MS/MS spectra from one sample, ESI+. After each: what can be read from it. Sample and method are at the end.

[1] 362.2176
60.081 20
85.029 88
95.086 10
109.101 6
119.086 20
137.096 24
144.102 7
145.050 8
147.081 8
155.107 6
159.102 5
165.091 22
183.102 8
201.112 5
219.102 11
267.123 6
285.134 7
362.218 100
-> Assigned ions: 137.096 C9H13O+, 85.029 C4H5O2+. Tentatively the lipid CAR 10:1;O3 (C17H31NO7, [M+H]+). Estimated probability 0.52. RT = 2.1 min

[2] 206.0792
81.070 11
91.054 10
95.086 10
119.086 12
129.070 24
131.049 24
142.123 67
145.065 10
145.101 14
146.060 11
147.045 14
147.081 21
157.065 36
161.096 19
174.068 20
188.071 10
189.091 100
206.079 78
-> Ion formula C9H13NNaO3+; adduct and structure open. Another ion of the same compound would help confirm this. Much of the strong signal is not assigned to this ion. RT = 2.1 min

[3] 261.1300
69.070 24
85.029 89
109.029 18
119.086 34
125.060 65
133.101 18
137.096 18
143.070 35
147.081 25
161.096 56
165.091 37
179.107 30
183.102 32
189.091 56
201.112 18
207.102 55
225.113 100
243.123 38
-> Fragments with one fitting formula: 133.101 C10H13+, 119.086 C9H11+, 69.070 C5H9+. RT = 2.1 min

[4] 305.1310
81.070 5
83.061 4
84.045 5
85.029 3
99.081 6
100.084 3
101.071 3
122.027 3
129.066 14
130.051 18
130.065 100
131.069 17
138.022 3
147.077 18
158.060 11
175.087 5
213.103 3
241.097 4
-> Fragments with one fitting formula: 147.077 C5H11N2O3+, 130.065 C9H8N+, 129.066 C5H9N2O2+, 81.070 C6H9+. Often a marker: 130.065 (indole methylene); isomers are possible. RT = 2.1 min

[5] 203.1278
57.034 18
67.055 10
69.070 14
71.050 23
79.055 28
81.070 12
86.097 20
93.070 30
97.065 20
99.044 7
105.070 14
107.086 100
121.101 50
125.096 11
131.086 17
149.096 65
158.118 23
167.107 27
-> Precursor loses 2 H2O to 167.107, 3 H2O to 149.096. Fragments with one fitting formula: 86.097 C5H12N+, 81.070 C6H9+, 71.050 C4H7O+, 69.070 C5H9+, 67.055 C5H7+, 57.034 C3H5O+. Often a marker: 86.097 (leucine or isoleucine immonium); isomers are possible. RT = 2.1 min

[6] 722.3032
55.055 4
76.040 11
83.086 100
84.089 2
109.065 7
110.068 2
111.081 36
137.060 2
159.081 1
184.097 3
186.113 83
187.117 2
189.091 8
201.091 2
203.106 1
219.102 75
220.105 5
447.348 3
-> Fragments with one fitting formula: 83.086 C6H11+, 76.040 C2H6NO2+. Formula candidates: C35H48NO15+ (score 0.33, explains 90%). RT = 2.1 min

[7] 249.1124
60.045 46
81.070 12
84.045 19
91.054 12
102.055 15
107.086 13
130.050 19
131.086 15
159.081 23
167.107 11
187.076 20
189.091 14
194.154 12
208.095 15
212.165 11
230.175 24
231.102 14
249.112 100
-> Precursor loses H2O to 231.102, C2H4O2 to 189.091. Fragments with one fitting formula: 131.086 C10H11+, 107.086 C8H11+, 102.055 C4H8NO2+, 91.054 C7H7+, 84.045 C4H6NO+, 81.070 C6H9+, 60.045 C2H6NO+. Often a marker: 91.054 (benzyl or tropylium), 84.045 (glutamate or glutamine fragment); isomers are possible. RT = 2.1 min

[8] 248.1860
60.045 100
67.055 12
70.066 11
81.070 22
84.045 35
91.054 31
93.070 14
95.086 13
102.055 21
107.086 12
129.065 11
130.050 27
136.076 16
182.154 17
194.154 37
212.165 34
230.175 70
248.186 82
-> Precursor loses H2O to 230.175, 2 H2O to 212.165, 3 H2O to 194.154. Peaks explained: 230.175 C12H24NO3+, 194.154 C12H20NO+, 60.045 C2H6NO+. Tentatively the lipid SPB 12:1;O4 (C12H25NO4, [M+H]+). Estimated probability 0.56. RT = 2.1 min

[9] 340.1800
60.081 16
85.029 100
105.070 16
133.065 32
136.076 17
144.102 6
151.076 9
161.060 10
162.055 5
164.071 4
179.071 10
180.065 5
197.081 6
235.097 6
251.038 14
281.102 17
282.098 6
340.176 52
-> Fragments with one fitting formula: 105.070 C8H9+, 85.029 C4H5O2+, 60.081 C3H10N+. Often a marker: 85.029 (the acylcarnitine marker); isomers are possible. RT = 2.1 min

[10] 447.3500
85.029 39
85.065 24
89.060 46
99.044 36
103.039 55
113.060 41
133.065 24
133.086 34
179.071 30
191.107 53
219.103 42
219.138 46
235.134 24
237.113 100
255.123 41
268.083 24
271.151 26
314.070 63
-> Fragments with one fitting formula: 103.039 C4H7O3+, 89.060 C4H9O2+, 85.065 C5H9O+, 85.029 C4H5O2+. Often a marker: 89.060 (polyethylene glycol unit); isomers are possible. RT = 2.2 min

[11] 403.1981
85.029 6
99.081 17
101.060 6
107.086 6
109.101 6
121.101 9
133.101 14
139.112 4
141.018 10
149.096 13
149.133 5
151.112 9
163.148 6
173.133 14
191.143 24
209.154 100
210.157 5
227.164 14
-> Precursor loses C6H8O6 to 227.164. Fragments: 227.164 C13H23O3+, 209.154 C13H21O2+, 191.143 C13H19O+, 173.133 C13H17+, 133.101 C10H13+, 99.081 C6H11O+. Likely formula C19H30O9 ([M+H]+, ion C19H31O9+). Estimated probability 0.88. RT = 2.2 min

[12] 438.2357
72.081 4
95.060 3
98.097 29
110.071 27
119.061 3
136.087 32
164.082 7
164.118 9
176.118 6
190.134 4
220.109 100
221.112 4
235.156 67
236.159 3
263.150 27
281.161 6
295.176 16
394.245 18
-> Precursor loses CO2 to 394.245, C8H13NO5 to 235.156. Fragments with one fitting formula: 98.097 C6H12N+. RT = 2.2 min

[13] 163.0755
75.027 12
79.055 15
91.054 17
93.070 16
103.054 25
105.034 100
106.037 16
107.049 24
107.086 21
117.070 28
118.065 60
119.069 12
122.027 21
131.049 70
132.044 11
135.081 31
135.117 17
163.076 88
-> Precursor loses CO to 135.081, CH4O to 131.049, CH2O2 to 117.070, C2H4O2 to 103.054. Fragment formulas: 135.081 C9H11O+, 131.049 C9H7O+, 117.070 C9H9+, 105.034 C7H5O+. Likely formula C10H10O2 ([M+H]+, ion C10H11O2+). Estimated probability 0.75. RT = 2.2 min.
Candidates for C10H10O2 [M+H]+, with the chance of each: Benzoylacetone, CC(=O)CC(=O)c1ccccc1: 0.05; 6-methyl-4,5-dihydroindene-1,3-dione, CC1=CC2=C(CC1)C(=O)CC2=O: 0.05; 7-methyl-3a,4-dihydroindene-1,3-dione, CC1=C2C(=O)CC(=O)C2CC=C1: 0.04; other: 0.86

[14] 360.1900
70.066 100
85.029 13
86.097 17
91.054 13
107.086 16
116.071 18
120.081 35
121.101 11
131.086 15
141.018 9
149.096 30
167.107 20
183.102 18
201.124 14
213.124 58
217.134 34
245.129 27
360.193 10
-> Main product ions: 217.134 C13H17N2O+, 213.124 C10H17N2O3+, 120.081 C8H10N+, 70.066 C4H8N+. Likely Phe-Pro-Pro, NC(Cc1ccccc1)C(=O)N1CCCC1C(=O)N1CCCC1C(=O)O or a close isomer (C19H25N3O4, [M+H]+). Class: Polypeptides. Estimated probability 0.74. RT = 2.2 min.
Candidates for C19H25N3O4 [M+H]+, with the chance of each: Phe-Pro-Pro, NC(Cc1ccccc1)C(=O)N1CCCC1C(=O)N1CCCC1C(=O)O: 0.74; other: 0.26

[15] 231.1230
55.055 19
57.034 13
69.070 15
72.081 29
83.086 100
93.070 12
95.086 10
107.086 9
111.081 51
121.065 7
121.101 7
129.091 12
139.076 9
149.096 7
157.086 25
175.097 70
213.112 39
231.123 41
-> Precursor loses H2O to 213.112, C6H10O5 to 69.070. Assigned ions: 175.097 C8H15O4+, 111.081 C7H11O+, 83.086 C6H11+. Likely formula C11H18O5 ([M+H]+, ion C11H19O5+). Estimated probability 0.86. RT = 2.3 min.
Candidates for C11H18O5 [M+H]+, with the chance of each: 8-(oxiran-2-ylmethoxy)-8-oxooctanoic acid, O=C(O)CCCCCCC(=O)OCC1CO1: 0.28; other: 0.72

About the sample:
Organism: Homo sapiens
MS platform: Q Exactive
Study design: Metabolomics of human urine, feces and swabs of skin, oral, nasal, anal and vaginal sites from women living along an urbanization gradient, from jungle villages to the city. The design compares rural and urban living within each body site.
Method: C18 positive ESI, Q Exactive
Clinical group: healthy
Extract: methanol
Material: urine
Data set: Amerindians UrbanizationGradient
Tags: feces, urine, skin, urban
